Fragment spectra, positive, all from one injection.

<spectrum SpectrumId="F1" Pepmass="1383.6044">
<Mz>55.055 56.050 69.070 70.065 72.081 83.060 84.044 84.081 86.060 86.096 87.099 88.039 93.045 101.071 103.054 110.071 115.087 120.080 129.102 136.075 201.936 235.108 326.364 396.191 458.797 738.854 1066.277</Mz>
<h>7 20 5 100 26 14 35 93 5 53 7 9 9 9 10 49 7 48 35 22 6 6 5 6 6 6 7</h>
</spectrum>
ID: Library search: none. No formula scored well. Small ions: 136.075 C8H10NO+, 129.102 C6H13N2O+, 120.080 C8H10N+, 115.087 C5H11N2O+, 110.071 C5H8N3+, 103.054 C8H7+, 101.071 C4H9N2O+, 93.045 C5H5N2+, 88.039 C3H6NO2+, 86.096 C5H12N+, 84.081 C5H10N+, 84.044 C4H6NO+, 83.060 C4H7N2+, 72.081 C4H10N+, 70.065 C4H8N+, 69.070 C5H9+, 56.050 C3H6N+, 55.055 C4H7+. RT = 346 s

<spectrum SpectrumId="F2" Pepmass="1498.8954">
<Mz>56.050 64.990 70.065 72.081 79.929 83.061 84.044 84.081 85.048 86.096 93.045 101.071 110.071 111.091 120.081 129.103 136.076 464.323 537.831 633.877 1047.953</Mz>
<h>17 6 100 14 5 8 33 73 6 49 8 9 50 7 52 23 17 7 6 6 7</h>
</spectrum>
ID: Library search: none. No formula scored well. Small ions: 136.076 C8H10NO+, 129.103 C6H13N2O+, 120.081 C8H10N+, 111.091 C6H11N2+, 110.071 C5H8N3+, 101.071 C4H9N2O+, 93.045 C5H5N2+, 86.096 C5H12N+, 84.081 C5H10N+, 84.044 C4H6NO+, 83.061 C4H7N2+, 72.081 C4H10N+, 70.065 C4H8N+, 56.050 C3H6N+. RT = 356 s

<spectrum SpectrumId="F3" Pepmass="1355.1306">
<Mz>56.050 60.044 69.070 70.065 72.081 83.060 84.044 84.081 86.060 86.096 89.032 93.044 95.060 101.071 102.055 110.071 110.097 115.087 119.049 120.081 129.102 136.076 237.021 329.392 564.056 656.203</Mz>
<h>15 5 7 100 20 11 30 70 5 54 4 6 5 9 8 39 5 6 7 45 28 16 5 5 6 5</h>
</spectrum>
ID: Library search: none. No formula scored well. Small ions: 136.076 C8H10NO+, 129.102 C6H13N2O+, 120.081 C8H10N+, 115.087 C5H11N2O+, 110.071 C5H8N3+, 102.055 C4H8NO2+, 101.071 C4H9N2O+, 93.044 C5H5N2+, 86.096 C5H12N+, 84.081 C5H10N+, 84.044 C4H6NO+, 83.060 C4H7N2+, 72.081 C4H10N+, 70.065 C4H8N+, 69.070 C5H9+, 60.044 C2H6NO+, 56.050 C3H6N+. RT = 326 s

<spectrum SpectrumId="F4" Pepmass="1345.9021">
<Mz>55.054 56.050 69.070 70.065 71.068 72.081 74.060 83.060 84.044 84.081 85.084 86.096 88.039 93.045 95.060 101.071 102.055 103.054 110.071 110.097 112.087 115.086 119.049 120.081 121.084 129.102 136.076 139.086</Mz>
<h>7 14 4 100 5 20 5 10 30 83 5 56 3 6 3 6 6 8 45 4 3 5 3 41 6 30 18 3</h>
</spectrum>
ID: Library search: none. No formula scored well. Small ions: 136.076 C8H10NO+, 129.102 C6H13N2O+, 120.081 C8H10N+, 110.071 C5H8N3+, 103.054 C8H7+, 102.055 C4H8NO2+, 101.071 C4H9N2O+, 93.045 C5H5N2+, 86.096 C5H12N+, 84.081 C5H10N+, 84.044 C4H6NO+, 83.060 C4H7N2+, 74.060 C3H8NO+, 72.081 C4H10N+, 70.065 C4H8N+, 56.050 C3H6N+, 55.054 C4H7+. RT = 333 s

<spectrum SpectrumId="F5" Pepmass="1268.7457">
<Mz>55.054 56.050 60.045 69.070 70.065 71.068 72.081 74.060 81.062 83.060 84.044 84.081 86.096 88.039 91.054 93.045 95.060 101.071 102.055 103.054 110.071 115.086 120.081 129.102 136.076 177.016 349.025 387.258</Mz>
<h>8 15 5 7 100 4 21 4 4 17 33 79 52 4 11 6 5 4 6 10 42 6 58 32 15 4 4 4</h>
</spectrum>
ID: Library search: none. No formula scored well. Small ions: 136.076 C8H10NO+, 129.102 C6H13N2O+, 120.081 C8H10N+, 115.086 C5H11N2O+, 110.071 C5H8N3+, 103.054 C8H7+, 102.055 C4H8NO2+, 93.045 C5H5N2+, 91.054 C7H7+, 86.096 C5H12N+, 84.081 C5H10N+, 84.044 C4H6NO+, 83.060 C4H7N2+, 72.081 C4H10N+, 70.065 C4H8N+, 69.070 C5H9+, 56.050 C3H6N+, 55.054 C4H7+. RT = 332 s

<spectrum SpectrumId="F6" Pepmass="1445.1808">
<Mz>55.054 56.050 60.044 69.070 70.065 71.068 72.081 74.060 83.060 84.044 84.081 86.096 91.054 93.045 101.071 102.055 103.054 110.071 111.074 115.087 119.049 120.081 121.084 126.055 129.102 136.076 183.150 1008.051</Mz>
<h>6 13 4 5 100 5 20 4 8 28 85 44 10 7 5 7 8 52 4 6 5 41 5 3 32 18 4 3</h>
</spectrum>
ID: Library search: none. No formula scored well. Small ions: 136.076 C8H10NO+, 129.102 C6H13N2O+, 120.081 C8H10N+, 115.087 C5H11N2O+, 110.071 C5H8N3+, 103.054 C8H7+, 102.055 C4H8NO2+, 93.045 C5H5N2+, 91.054 C7H7+, 86.096 C5H12N+, 84.081 C5H10N+, 84.044 C4H6NO+, 83.060 C4H7N2+, 72.081 C4H10N+, 70.065 C4H8N+, 69.070 C5H9+, 56.050 C3H6N+, 55.054 C4H7+. RT = 319 s

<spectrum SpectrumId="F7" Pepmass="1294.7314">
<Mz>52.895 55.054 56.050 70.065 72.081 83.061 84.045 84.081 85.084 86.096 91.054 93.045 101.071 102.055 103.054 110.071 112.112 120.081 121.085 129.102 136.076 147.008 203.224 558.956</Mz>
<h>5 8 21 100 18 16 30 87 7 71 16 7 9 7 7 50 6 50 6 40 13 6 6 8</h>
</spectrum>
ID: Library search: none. No formula scored well. Small ions: 136.076 C8H10NO+, 129.102 C6H13N2O+, 120.081 C8H10N+, 112.112 C7H14N+, 110.071 C5H8N3+, 103.054 C8H7+, 102.055 C4H8NO2+, 101.071 C4H9N2O+, 91.054 C7H7+, 86.096 C5H12N+, 84.081 C5H10N+, 84.045 C4H6NO+, 83.061 C4H7N2+, 72.081 C4H10N+, 70.065 C4H8N+, 56.050 C3H6N+, 55.054 C4H7+. RT = 363 s

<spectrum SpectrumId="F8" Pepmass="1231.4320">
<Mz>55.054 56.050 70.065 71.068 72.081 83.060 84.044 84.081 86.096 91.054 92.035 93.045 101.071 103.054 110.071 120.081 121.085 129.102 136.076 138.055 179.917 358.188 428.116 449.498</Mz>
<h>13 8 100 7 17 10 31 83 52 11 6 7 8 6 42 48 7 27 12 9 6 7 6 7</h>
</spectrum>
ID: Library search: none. No formula scored well. Small ions: 138.055 C7H8NO2+, 136.076 C8H10NO+, 129.102 C6H13N2O+, 120.081 C8H10N+, 110.071 C5H8N3+, 103.054 C8H7+, 101.071 C4H9N2O+, 93.045 C5H5N2+, 91.054 C7H7+, 86.096 C5H12N+, 84.081 C5H10N+, 84.044 C4H6NO+, 83.060 C4H7N2+, 72.081 C4H10N+, 70.065 C4H8N+, 56.050 C3H6N+, 55.054 C4H7+. RT = 318 s

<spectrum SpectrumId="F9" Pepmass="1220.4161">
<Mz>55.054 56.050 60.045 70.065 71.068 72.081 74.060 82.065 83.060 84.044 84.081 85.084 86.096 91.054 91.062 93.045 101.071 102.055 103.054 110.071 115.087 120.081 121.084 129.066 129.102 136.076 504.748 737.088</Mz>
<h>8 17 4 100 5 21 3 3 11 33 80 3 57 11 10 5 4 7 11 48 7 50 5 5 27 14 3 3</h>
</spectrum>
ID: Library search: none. No formula scored well. Small ions: 136.076 C8H10NO+, 129.102 C6H13N2O+, 120.081 C8H10N+, 115.087 C5H11N2O+, 110.071 C5H8N3+, 103.054 C8H7+, 102.055 C4H8NO2+, 93.045 C5H5N2+, 91.054 C7H7+, 86.096 C5H12N+, 84.081 C5H10N+, 84.044 C4H6NO+, 83.060 C4H7N2+, 72.081 C4H10N+, 70.065 C4H8N+, 56.050 C3H6N+, 55.054 C4H7+. RT = 332 s

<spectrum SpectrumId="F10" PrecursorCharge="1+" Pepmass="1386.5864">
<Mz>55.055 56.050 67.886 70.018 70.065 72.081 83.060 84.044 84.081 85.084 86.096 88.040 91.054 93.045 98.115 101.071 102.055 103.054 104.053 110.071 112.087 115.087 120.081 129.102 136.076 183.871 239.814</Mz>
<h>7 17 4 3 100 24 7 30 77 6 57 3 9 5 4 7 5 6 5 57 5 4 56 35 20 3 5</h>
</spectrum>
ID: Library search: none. No formula scored well. Small ions: 136.076 C8H10NO+, 129.102 C6H13N2O+, 120.081 C8H10N+, 110.071 C5H8N3+, 103.054 C8H7+, 102.055 C4H8NO2+, 101.071 C4H9N2O+, 93.045 C5H5N2+, 91.054 C7H7+, 86.096 C5H12N+, 84.081 C5H10N+, 84.044 C4H6NO+, 83.060 C4H7N2+, 72.081 C4H10N+, 70.065 C4H8N+, 56.050 C3H6N+, 55.055 C4H7+. RT = 344 s

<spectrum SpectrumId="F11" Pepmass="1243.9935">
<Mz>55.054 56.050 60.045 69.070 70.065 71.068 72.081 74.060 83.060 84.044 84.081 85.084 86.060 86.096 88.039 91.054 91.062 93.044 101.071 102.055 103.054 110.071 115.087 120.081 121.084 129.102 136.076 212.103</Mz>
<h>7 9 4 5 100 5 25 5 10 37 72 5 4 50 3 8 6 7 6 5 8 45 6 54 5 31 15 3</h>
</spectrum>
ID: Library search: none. No formula scored well. Small ions: 136.076 C8H10NO+, 129.102 C6H13N2O+, 120.081 C8H10N+, 115.087 C5H11N2O+, 110.071 C5H8N3+, 103.054 C8H7+, 101.071 C4H9N2O+, 93.044 C5H5N2+, 91.054 C7H7+, 86.096 C5H12N+, 84.081 C5H10N+, 84.044 C4H6NO+, 83.060 C4H7N2+, 74.060 C3H8NO+, 72.081 C4H10N+, 70.065 C4H8N+, 56.050 C3H6N+, 55.054 C4H7+. RT = 333 s

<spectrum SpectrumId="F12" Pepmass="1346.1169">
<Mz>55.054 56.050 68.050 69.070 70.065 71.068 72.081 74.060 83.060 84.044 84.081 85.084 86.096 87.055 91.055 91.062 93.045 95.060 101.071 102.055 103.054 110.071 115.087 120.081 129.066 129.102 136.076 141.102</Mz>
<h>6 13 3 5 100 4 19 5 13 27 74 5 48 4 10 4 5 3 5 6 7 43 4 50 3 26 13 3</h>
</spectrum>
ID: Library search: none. No formula scored well. Small ions: 136.076 C8H10NO+, 129.102 C6H13N2O+, 120.081 C8H10N+, 110.071 C5H8N3+, 103.054 C8H7+, 102.055 C4H8NO2+, 93.045 C5H5N2+, 91.055 C7H7+, 86.096 C5H12N+, 84.081 C5H10N+, 84.044 C4H6NO+, 83.060 C4H7N2+, 74.060 C3H8NO+, 72.081 C4H10N+, 70.065 C4H8N+, 69.070 C5H9+, 56.050 C3H6N+, 55.054 C4H7+. RT = 334 s

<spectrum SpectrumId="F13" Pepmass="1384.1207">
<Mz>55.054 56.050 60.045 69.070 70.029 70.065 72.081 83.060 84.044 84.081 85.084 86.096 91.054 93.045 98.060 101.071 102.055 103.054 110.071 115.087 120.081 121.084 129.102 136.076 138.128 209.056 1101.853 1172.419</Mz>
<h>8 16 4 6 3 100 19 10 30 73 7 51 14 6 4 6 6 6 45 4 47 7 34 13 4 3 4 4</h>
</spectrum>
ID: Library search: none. No formula scored well. Small ions: 136.076 C8H10NO+, 129.102 C6H13N2O+, 120.081 C8H10N+, 110.071 C5H8N3+, 103.054 C8H7+, 102.055 C4H8NO2+, 101.071 C4H9N2O+, 93.045 C5H5N2+, 91.054 C7H7+, 86.096 C5H12N+, 84.081 C5H10N+, 84.044 C4H6NO+, 83.060 C4H7N2+, 72.081 C4H10N+, 70.065 C4H8N+, 69.070 C5H9+, 56.050 C3H6N+, 55.054 C4H7+. RT = 343 s

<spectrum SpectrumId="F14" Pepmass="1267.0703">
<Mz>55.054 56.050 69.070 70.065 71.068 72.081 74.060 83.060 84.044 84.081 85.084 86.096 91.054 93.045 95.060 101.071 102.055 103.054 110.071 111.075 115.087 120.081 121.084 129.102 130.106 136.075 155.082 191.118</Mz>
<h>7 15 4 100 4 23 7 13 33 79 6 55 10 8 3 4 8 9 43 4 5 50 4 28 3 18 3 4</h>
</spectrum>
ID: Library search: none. No formula scored well. Small ions: 136.075 C8H10NO+, 129.102 C6H13N2O+, 120.081 C8H10N+, 115.087 C5H11N2O+, 110.071 C5H8N3+, 103.054 C8H7+, 102.055 C4H8NO2+, 93.045 C5H5N2+, 91.054 C7H7+, 86.096 C5H12N+, 84.081 C5H10N+, 84.044 C4H6NO+, 83.060 C4H7N2+, 74.060 C3H8NO+, 72.081 C4H10N+, 70.065 C4H8N+, 56.050 C3H6N+, 55.054 C4H7+. RT = 328 s

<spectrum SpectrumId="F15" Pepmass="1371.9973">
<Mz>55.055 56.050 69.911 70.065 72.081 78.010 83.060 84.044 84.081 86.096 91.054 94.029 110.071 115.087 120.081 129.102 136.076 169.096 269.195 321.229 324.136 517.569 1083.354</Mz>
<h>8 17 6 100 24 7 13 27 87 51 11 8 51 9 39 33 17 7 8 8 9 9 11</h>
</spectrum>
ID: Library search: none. No formula scored well. Small ions: 136.076 C8H10NO+, 129.102 C6H13N2O+, 120.081 C8H10N+, 115.087 C5H11N2O+, 110.071 C5H8N3+, 94.029 C5H4NO+, 91.054 C7H7+, 86.096 C5H12N+, 84.081 C5H10N+, 84.044 C4H6NO+, 83.060 C4H7N2+, 72.081 C4H10N+, 70.065 C4H8N+, 56.050 C3H6N+, 55.055 C4H7+. RT = 327 s

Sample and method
Source: Mus musculus
Mass spectrometer: Q Exactive
Run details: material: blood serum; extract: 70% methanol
Data set: BAAT knockout mouse metabolome
Keywords: Mouse, bile acid, BAAT
